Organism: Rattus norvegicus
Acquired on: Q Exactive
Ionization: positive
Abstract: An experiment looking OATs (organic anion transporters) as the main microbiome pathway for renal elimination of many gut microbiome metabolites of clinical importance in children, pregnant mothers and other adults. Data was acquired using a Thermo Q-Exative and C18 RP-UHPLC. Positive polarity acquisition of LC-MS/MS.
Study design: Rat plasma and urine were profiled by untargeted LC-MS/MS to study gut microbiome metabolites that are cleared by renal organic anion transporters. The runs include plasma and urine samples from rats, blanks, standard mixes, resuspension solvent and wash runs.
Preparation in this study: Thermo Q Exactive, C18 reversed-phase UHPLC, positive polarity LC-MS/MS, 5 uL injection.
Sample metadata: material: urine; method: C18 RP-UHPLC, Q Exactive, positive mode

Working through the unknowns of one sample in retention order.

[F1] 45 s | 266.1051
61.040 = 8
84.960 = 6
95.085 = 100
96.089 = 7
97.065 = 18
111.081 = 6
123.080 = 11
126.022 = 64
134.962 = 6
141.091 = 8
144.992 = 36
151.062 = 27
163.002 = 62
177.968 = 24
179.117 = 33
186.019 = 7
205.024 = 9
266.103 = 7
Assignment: Ion formula probably C10H20NO5S+. This ion alone may not settle the call. (p = 0.83).
Peak assignments: 266.103 C10H20NO5S+ (precursor); 141.091 C8H13O2+; 126.022 C2H8NO3S+; 123.080 C8H11O+; 111.081 C7H11O+; 97.065 C6H9O+; 95.085 C7H11+

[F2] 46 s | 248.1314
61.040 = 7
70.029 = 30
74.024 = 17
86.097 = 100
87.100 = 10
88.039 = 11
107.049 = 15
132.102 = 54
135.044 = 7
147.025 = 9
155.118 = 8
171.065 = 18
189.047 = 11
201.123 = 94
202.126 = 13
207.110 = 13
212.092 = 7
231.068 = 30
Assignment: C10H19N2O5+; most likely C10H18N2O5 as [M+H]+. No structure assigned. What was isolated is the M+1 isotope of that ion. (p = 0.82)

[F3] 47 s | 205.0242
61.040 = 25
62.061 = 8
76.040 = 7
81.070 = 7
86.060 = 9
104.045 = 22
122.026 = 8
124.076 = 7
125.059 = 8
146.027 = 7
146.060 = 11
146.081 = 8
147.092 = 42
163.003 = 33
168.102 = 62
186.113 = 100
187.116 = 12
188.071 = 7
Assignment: Small ions: 81.070 C6H9+. Formula: undetermined. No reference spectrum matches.

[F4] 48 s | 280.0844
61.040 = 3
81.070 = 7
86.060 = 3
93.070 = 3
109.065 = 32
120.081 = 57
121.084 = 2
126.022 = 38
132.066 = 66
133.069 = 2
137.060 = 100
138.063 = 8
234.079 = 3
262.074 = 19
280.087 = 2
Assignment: Tentatively the lipid FA 8:2;O2 amide of taurine (C10H17NO6S, [M+H]+). (p = 0.58).
Peak assignments: 280.087 C10H18NO6S+ (precursor); 262.074 C10H16NO5S+ loss of H2O; 137.060 C8H9O2+; 132.066 C5H10NO3+; 126.022 C2H8NO3S+; 120.081 C8H10N+; 109.065 C7H9O+; 81.070 C6H9+

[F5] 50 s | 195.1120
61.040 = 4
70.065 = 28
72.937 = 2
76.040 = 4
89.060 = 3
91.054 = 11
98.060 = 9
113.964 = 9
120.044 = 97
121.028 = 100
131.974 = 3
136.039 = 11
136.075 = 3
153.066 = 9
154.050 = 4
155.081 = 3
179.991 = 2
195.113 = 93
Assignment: C10H15N2O2+; most likely C10H14N2O2 as [M+H]+. No structure assigned. (p = 0.73).
Peak assignments: 195.113 C10H15N2O2+ (precursor); 153.066 C7H9N2O2+ loss of C3H6; 136.039 C7H6NO2+ loss of C3H9N; 121.028 C7H5O2+ loss of C3H10N2; 120.044 C7H6NO+ loss of C3H9NO; 98.060 C5H8NO+ loss of C5H7NO; 91.054 C7H7+; 70.065 C4H8N+
Possible structures for C10H14N2O2 [M+H]+ (probability): N-(3-aminopropyl)-4-hydroxybenzamide, NCCCNC(=O)c1ccc(O)cc1, p=0.09; 4-amino-N-(3-hydroxypropyl)benzamide, Nc1ccc(C(=O)NCCCO)cc1, p=0.04; not listed, p=0.87

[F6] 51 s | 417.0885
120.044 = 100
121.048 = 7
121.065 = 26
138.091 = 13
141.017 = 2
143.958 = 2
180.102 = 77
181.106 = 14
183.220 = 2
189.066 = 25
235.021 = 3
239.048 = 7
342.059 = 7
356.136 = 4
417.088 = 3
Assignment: Formula candidates: C15H21N4O6S2+ (90% of fragment height). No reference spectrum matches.

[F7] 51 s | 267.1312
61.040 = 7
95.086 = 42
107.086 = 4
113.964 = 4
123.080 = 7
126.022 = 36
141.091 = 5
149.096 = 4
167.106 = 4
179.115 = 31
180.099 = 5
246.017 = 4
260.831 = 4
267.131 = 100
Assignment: C11H20N2NaO4+; most likely C11H20N2O4 as [M+Na]+. No structure assigned. This ion alone may not settle the call. (p = 0.90).
Peak assignments: 267.131 C11H20N2NaO4+ (precursor); 180.099 C8H15NNaO2+ loss of C3H5NO2; 179.115 C8H16N2NaO+ loss of C3H4O3; 167.106 C10H15O2+; 149.096 C10H13O+; 141.091 C8H13O2+; 123.080 C8H11O+; 107.086 C8H11+; 95.086 C7H11+

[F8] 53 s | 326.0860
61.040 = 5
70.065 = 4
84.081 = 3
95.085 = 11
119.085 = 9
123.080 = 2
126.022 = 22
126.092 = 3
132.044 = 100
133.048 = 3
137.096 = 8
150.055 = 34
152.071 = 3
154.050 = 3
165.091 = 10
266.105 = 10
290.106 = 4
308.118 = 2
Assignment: Ion formula probably C14H16NO8+. (p = 0.64).
Peak assignments: 165.091 C10H13O2+; 150.055 C8H8NO2+; 137.096 C9H13O+; 132.044 C8H6NO+; 119.085 C9H11+; 95.085 C7H11+

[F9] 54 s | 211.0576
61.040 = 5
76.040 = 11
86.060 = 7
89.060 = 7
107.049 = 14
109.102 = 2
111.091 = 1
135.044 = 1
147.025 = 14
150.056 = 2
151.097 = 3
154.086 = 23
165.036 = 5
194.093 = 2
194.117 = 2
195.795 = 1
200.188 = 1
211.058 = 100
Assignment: Composition C8H12NaO5+; not identified further. This ion alone may not settle the call.

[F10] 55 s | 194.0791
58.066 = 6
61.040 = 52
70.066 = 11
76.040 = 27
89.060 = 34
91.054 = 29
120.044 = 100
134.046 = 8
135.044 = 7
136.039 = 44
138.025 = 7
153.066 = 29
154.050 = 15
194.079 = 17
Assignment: C8H13NNaO3+; most likely C8H13NO3 as [M+Na]+. No structure assigned. This ion alone may not settle the call. (p = 0.85).
Peak assignments: 194.079 C8H13NNaO3+ (precursor); 135.044 C8H7O2+ loss of H6NNaO; 120.044 C7H6NO+ loss of CH7NaO2; 91.054 C7H7+; 89.060 C4H9O2+; 76.040 C2H6NO2+; 70.066 C4H8N+; 58.066 C3H8N+

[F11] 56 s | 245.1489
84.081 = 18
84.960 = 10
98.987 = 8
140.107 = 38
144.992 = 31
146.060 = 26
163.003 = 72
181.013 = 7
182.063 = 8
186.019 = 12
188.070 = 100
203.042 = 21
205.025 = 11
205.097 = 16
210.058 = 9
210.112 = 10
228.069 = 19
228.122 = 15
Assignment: C11H21N2O4+; most likely C11H20N2O4 as [M+H]+. No structure assigned. Some main peaks are unassigned, so the spectrum may be mixed.

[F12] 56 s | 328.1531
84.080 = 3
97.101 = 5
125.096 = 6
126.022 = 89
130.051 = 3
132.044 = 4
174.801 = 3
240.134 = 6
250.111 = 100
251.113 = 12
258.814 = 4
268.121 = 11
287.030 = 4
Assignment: Small ions: 97.101 C7H13+. Formula candidates: C11H26N3O6S+ (75% of fragment height). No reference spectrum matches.

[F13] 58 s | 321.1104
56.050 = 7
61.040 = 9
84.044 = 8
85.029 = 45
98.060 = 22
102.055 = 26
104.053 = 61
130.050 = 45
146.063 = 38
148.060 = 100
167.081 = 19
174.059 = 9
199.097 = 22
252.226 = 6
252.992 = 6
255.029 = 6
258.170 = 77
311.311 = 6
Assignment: C12H21N2O6S+; most likely C12H20N2O6S as [M+H]+. No structure assigned. (p = 0.79).
Peak assignments: 199.097 C10H15O4+; 174.059 C7H12NO2S+; 167.081 C8H11N2O2+; 148.060 C5H10NO4+; 146.063 C6H12NOS+; 130.050 C5H8NO3+; 104.053 C4H10NS+; 102.055 C4H8NO2+; 98.060 C5H8NO+; 85.029 C4H5O2+; 84.044 C4H6NO+; 56.050 C3H6N+
Possible structures for C12H20N2O6S [M+H]+ (probability): CSCCC(NC(C)=O)C(=O)NC(CCC(=O)O)C(=O)O (in silico), p=0.20; not listed, p=0.80

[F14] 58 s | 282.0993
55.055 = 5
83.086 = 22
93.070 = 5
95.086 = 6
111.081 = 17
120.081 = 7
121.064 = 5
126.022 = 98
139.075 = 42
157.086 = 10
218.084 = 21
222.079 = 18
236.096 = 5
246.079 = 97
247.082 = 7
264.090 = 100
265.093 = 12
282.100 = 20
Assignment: C10H20NO6S+; most likely C10H19NO6S as [M+H]+. No structure assigned. (p = 0.78).
Peak assignments: 282.100 C10H20NO6S+ (precursor); 264.090 C10H18NO5S+ loss of H2O; 246.079 C10H16NO4S+ loss of 2 H2O; 236.096 C9H18NO4S+ loss of CH2O2; 222.079 C8H16NO4S+ loss of C2H4O2; 218.084 C9H16NO3S+ loss of CH2O2 + H2O; 157.086 C8H13O3+; 139.075 C8H11O2+; 126.022 C2H8NO3S+; 121.064 C8H9O+; 120.081 C8H10N+; 111.081 C7H11O+; 95.086 C7H11+; 93.070 C7H9+; 83.086 C6H11+; 55.055 C4H7+

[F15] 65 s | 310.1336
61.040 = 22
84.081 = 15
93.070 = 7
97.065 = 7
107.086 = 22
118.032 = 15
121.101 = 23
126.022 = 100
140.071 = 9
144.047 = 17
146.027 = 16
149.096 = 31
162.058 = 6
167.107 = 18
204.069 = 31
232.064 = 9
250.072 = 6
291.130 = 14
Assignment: Small ions: 107.086 C8H11+, 93.070 C7H9+, 84.081 C5H10N+. Formula: undetermined. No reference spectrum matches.
